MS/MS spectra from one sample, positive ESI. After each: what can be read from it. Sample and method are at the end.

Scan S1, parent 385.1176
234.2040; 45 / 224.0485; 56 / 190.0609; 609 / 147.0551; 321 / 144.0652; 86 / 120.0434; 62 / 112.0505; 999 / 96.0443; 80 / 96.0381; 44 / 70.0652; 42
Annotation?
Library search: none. Candidate ion formulas, none certain: C15H21N4O6S+ (87% of fragment height). Fragments with one fitting formula: 144.0652 C6H10NO3+. It comes off at 3.1 min.

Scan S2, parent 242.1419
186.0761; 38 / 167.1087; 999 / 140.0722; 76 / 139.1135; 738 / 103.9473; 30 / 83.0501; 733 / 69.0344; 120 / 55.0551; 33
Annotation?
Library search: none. No formula scored well. Neutral losses: C2H5NO2 to 167.1087. It comes off at 4.1 min.

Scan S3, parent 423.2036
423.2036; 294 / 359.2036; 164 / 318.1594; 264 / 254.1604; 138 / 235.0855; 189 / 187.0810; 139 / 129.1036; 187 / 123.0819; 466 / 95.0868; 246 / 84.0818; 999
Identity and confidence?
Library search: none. No formula scored well. It comes off at 4.2 min.

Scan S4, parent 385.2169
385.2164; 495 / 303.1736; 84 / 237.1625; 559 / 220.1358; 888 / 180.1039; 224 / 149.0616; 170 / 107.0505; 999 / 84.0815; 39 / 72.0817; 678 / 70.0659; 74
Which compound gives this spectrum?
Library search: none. No formula scored well. Fragments with one fitting formula: 72.0817 C4H10N+, 70.0659 C4H8N+. It comes off at 4.5 min.

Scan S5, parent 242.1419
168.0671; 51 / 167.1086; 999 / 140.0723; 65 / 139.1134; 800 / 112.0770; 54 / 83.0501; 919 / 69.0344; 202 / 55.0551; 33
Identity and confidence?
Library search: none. No formula scored well. Neutral losses: C2H5NO2 to 167.1086. It comes off at 4.6 min.

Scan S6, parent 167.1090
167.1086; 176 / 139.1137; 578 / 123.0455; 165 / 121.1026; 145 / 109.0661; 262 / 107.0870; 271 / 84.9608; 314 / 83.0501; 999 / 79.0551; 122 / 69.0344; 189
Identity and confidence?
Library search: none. No formula scored well. Neutral losses: CO to 139.1137, CH2O2 to 121.1026, C2H4O2 to 107.0870. Fragments with one fitting formula: 79.0551 C6H7+, 69.0344 C4H5O+. It comes off at 4.6 min.

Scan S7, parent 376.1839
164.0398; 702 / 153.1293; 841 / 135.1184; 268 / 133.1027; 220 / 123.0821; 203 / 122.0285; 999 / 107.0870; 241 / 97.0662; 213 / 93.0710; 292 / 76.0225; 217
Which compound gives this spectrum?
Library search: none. No formula scored well. It comes off at 4.7 min.

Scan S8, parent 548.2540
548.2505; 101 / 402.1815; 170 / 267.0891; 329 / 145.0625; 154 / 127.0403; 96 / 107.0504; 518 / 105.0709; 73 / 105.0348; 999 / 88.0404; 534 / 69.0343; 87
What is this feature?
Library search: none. No formula scored well. Fragments with one fitting formula: 69.0343 C4H5O+. It comes off at 5.3 min.

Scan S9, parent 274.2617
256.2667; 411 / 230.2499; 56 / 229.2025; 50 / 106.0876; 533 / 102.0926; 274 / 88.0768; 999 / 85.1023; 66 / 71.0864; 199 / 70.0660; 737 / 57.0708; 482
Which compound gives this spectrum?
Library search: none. No formula scored well. Fragments with one fitting formula: 71.0864 C5H11+, 70.0660 C4H8N+, 57.0708 C4H9+. It comes off at 6.0 min.

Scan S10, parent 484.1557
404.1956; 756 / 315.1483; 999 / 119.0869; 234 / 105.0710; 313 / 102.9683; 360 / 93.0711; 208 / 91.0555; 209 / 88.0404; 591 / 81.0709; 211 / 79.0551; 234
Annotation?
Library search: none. No formula scored well. Fragments with one fitting formula: 79.0551 C6H7+. It comes off at 6.1 min.

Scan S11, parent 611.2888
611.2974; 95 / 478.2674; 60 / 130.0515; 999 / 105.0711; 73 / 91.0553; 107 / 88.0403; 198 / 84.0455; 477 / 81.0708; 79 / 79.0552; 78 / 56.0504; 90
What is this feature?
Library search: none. No formula scored well. Fragments with one fitting formula: 56.0504 C3H6N+. It comes off at 6.6 min.

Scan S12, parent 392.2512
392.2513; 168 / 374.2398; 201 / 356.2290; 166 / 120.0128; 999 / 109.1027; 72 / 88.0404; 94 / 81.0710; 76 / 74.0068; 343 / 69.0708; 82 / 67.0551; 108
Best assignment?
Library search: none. No formula scored well. Neutral losses: H2O to 374.2398, 2 H2O to 356.2290. Fragments with one fitting formula: 69.0708 C5H9+, 67.0551 C5H7+. It comes off at 6.7 min.

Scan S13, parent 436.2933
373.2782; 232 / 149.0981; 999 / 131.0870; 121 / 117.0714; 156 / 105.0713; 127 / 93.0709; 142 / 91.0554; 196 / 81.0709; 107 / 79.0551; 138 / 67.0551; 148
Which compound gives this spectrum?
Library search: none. No formula scored well. Fragments with one fitting formula: 79.0551 C6H7+, 67.0551 C5H7+. It comes off at 7.6 min.

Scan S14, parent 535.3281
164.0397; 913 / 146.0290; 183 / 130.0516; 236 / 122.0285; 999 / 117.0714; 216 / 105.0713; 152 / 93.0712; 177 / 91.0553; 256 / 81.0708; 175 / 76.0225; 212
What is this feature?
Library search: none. No formula scored well. Fragments with one fitting formula: 81.0708 C6H9+. It comes off at 7.6 min.

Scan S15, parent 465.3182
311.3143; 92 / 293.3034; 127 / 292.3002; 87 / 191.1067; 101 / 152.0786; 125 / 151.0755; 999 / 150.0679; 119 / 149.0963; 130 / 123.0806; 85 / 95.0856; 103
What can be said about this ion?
A weak lead: LPE O-18:2, C23H46NO6P, [M+H]+. What was isolated is the M+1 isotope of that ion. (p = 0.59). It comes off at 8.0 min.

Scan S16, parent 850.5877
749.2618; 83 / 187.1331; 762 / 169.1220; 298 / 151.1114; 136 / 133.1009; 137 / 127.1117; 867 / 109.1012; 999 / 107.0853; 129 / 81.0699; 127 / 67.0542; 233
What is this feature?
Ion C44H84NO14+, likely [M+NH4]+ of C44H80O14; structure open. (p = 0.86). It comes off at 8.6 min.
Ranked candidates for C44H80O14 [M+NH4]+: CCCCCC(O)CC(O)CC(=O)OC(CCCCC)CC(O)CC(=O)OC(CCCCC)CC(O)CC(=O)OC(CCCCC)CC(CC(=O)OCC)OC(C)=O (in silico) (0.15); other (0.85)
Peak assignments: 187.1331 C10H19O3+; 169.1220 C10H17O2+; 151.1114 C10H15O+; 133.1009 C10H13+; 127.1117 C8H15O+; 109.1012 C8H13+; 107.0853 C8H11+; 81.0699 C6H9+; 67.0542 C5H7+

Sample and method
Organism or sample type: Mus musculus
Instrument: Q Exactive
Study: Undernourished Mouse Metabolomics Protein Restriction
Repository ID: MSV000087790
